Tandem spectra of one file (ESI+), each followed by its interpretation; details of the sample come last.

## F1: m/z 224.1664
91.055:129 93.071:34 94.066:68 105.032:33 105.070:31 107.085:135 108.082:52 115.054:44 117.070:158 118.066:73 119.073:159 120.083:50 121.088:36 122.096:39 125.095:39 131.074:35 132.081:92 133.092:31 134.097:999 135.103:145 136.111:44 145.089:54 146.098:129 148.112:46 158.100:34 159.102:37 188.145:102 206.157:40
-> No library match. No formula scored well. Neutral losses: 2 H2O to 188.145. By mass alone: 94.066 C6H8N+. Eluted at 4.6 min.

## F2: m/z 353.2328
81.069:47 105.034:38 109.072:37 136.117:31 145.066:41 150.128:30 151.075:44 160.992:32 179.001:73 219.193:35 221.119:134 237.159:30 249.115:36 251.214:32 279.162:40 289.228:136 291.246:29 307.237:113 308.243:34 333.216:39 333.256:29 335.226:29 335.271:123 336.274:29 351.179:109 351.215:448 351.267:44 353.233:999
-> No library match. Candidate ion formulas, none certain: C19H34N2O2P+ (52% of fragment height). Eluted at 4.7 min.

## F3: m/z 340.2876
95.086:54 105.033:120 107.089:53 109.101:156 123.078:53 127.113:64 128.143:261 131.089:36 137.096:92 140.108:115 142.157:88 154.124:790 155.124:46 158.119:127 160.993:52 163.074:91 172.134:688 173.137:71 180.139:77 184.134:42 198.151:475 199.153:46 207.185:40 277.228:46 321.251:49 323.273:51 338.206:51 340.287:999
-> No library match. No formula scored well. By mass alone: 142.157 C9H20N+, 137.096 C9H13O+, 128.143 C8H18N+, 109.101 C8H13+, 95.086 C7H11+. Eluted at 4.7 min.

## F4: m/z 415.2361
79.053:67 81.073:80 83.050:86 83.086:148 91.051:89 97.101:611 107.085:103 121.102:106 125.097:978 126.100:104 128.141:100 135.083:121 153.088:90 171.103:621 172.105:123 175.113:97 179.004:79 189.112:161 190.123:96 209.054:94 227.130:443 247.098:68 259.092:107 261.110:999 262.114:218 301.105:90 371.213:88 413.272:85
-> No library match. No formula scored well. By mass alone: 128.141 C8H18N+, 125.097 C8H13O+, 107.085 C8H11+, 97.101 C7H13+, 83.086 C6H11+, 83.050 C5H7O+. Eluted at 4.8 min.

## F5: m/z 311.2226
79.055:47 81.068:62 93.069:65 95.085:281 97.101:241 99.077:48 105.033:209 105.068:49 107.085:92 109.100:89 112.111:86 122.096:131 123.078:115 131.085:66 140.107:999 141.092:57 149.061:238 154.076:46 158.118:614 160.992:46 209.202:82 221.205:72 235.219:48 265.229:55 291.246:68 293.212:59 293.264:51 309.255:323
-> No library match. No formula scored well. By mass alone: 122.096 C8H12N+, 112.111 C7H14N+, 109.100 C8H13+, 107.085 C8H11+, 97.101 C7H13+, 95.085 C7H11+, 93.069 C7H9+. Eluted at 4.9 min.

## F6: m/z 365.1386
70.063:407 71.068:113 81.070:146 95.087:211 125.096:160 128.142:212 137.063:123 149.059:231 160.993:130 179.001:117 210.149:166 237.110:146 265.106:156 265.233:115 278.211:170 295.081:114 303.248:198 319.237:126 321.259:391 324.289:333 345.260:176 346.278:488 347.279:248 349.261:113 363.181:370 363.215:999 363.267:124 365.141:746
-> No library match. No formula scored well. By mass alone: 128.142 C8H18N+, 81.070 C6H9+, 70.063 C4H8N+. Possible markers: 70.063 (proline immonium). Eluted at 4.9 min.

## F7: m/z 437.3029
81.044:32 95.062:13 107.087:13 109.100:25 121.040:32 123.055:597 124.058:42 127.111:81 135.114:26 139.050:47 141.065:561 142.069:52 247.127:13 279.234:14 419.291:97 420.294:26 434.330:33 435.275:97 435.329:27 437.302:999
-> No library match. No formula scored well. Neutral losses: H2O to 419.291. By mass alone: 81.044 C4H5N2+. Eluted at 5.0 min.

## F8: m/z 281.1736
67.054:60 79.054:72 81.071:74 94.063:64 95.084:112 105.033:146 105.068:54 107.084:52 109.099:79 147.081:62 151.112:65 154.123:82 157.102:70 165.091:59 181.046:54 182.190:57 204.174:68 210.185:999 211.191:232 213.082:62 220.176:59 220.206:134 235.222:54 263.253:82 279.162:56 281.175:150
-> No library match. No formula scored well. By mass alone: 79.054 C6H7+, 67.054 C5H7+. Eluted at 5.0 min.

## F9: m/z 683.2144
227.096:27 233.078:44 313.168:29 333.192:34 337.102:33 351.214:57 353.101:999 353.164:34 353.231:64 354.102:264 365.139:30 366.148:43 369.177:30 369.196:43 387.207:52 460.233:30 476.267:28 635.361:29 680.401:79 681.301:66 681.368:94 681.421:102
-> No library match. Candidate ion formulas, none certain: C35H41O10P2+ (75% of fragment height). Eluted at 5.1 min.

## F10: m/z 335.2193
81.069:93[C6H9+] 83.085:127[C6H11+] 93.069:223[C7H9+] 95.084:165[C7H11+] 97.064:54[C6H9O+] 99.082:62 105.032:89[C7H5O+] 107.086:89[C8H11+] 109.100:133[C8H13+] 119.082:84 121.100:87[C9H13+] 123.079:67[C8H11O+] 125.094:124[C8H13O+] 131.082:101 139.113:75 149.058:254[C9H9O2+] 150.063:73 152.067:66 155.105:76[C9H15O2+] 176.106:54 261.219:55[C18H29O+] 269.138:175 275.248:59 277.229:55 319.269:59 333.204:145 333.263:56 335.220:999[precursor]
-> Ion C20H31O4+, likely [M+H]+ of C20H30O4; structure open. (p = 0.72). Eluted at 5.4 min.

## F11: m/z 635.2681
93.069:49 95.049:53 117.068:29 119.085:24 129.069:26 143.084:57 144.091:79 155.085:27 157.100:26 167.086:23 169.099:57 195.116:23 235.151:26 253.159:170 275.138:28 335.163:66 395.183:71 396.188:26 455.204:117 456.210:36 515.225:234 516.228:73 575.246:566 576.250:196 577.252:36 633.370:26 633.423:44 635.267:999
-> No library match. No formula scored well. Neutral losses: C2H4O2 to 575.246, C6H12O6 to 455.204. Eluted at 5.5 min.

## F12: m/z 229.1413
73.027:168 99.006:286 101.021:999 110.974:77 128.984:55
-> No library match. Candidate ion formulas, none certain: C12H21O4+ (79% of fragment height). By mass alone: 73.027 C3H5O2+. Eluted at 6.2 min.

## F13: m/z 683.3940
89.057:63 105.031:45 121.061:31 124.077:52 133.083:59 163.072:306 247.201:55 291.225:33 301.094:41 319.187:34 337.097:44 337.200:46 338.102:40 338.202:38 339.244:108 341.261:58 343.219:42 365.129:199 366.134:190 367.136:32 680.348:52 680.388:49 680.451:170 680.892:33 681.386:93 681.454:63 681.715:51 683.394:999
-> Ion formula probably C31H64NaO12S+. The call may need more than this one scan. Eluted at 6.7 min.

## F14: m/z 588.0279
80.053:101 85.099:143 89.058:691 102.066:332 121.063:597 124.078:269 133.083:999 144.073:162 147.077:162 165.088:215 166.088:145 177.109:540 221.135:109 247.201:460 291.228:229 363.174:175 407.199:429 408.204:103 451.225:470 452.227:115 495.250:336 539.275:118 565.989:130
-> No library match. No formula scored well. By mass alone: 89.058 C4H9O2+, 85.099 C6H13+. Possible markers: 89.058 (polyethylene glycol unit). Eluted at 6.7 min.

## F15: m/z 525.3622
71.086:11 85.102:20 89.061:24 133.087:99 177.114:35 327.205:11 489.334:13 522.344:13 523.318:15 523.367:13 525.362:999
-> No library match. No formula scored well. By mass alone: 85.102 C6H13+, 71.086 C5H11+. Eluted at 7.6 min.

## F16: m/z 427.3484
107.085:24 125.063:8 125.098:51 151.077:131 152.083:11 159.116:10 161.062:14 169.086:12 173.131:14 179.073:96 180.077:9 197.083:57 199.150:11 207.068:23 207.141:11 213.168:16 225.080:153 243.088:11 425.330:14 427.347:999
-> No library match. No formula scored well. By mass alone: 159.116 C12H15+, 107.085 C8H11+. Eluted at 7.8 min.

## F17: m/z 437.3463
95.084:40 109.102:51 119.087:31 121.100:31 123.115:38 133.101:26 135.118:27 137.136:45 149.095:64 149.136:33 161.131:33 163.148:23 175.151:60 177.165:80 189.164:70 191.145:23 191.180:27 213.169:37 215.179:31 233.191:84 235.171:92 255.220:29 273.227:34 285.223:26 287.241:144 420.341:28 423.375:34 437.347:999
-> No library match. No formula scored well. By mass alone: 163.148 C12H19+, 161.131 C12H17+, 121.100 C9H13+. Eluted at 8.8 min.

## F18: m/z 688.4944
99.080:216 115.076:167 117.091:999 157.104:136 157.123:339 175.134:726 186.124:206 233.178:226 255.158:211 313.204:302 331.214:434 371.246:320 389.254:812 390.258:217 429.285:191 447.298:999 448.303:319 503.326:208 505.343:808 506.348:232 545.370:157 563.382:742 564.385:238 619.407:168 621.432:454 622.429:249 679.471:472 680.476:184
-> Ion formula probably C37H70NO10+. Another ion of the same compound would help confirm this. Eluted at 8.9 min.

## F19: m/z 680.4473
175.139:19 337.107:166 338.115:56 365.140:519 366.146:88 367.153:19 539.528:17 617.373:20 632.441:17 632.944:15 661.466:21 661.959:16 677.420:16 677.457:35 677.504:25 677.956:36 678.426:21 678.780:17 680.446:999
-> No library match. Candidate ion formulas, none certain: C34H67NO10P+ (64% of fragment height). Eluted at 9.1 min.

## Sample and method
Organism or sample type: Homo sapiens
Instrument: maXis
Study design: Pregnant participants took a probiotic supplement intended to promote a vaginal microbiome associated with lower risk of spontaneous preterm birth. Vaginal swabs, rectal swabs and urine were collected before and after supplementation and profiled by untargeted LC-MS/MS.
Material: rectal swab
Clinical group: pregnant
Method: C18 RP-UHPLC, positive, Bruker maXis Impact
Treatment: before probiotic supplement
Dataset: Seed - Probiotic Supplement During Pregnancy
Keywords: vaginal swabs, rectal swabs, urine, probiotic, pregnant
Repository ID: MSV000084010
